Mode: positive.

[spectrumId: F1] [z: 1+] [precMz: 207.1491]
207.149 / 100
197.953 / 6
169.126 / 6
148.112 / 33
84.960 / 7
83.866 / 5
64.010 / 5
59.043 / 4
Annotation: Ion C12H19N2O+, likely [M+H]+ of C12H18N2O; structure open. Observed at 0.1 min.
Structure candidates for C12H18N2O [M+H]+, most likely first: CCN(CNC(C)=O)c1cccc(C)c1 (in silico): 0.12; other: 0.88

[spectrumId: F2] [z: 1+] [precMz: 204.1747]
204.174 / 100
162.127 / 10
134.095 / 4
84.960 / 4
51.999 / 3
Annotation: Precursor loses C3H6 to 162.127. Ion formula C14H22N+; adduct and structure open. Observed at 0.1 min.

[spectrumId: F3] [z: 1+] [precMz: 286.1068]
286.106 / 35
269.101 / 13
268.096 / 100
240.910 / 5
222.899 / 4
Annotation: Precursor loses H2O to 268.096. Likely Coumarin 343, O=C(O)c1cc2cc3c4c(c2oc1=O)CCCN4CCC3 (C16H15NO4, [M+H]+). Observed at 4.9 min.
Structure candidates for C16H15NO4 [M+H]+, most likely first: Coumarin 343, O=C(O)c1cc2cc3c4c(c2oc1=O)CCCN4CCC3: 0.76; other: 0.24

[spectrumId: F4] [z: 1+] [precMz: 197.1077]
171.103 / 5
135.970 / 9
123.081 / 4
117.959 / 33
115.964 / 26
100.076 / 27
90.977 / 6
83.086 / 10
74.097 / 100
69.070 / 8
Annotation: No confident formula. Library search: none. Observed at 9.0 min.

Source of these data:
Source: Rattus
MS platform: Q Exactive
Study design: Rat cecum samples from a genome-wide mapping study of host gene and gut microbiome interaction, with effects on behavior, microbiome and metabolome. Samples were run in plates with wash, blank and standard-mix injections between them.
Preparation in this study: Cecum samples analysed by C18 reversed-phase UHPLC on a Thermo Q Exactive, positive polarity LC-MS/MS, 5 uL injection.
Material: standard mix
Method: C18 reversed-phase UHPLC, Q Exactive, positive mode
Run type: standard
Study: SEED - Rat Cecum
Tags: SEED, CMI, rat, cecum
MassIVE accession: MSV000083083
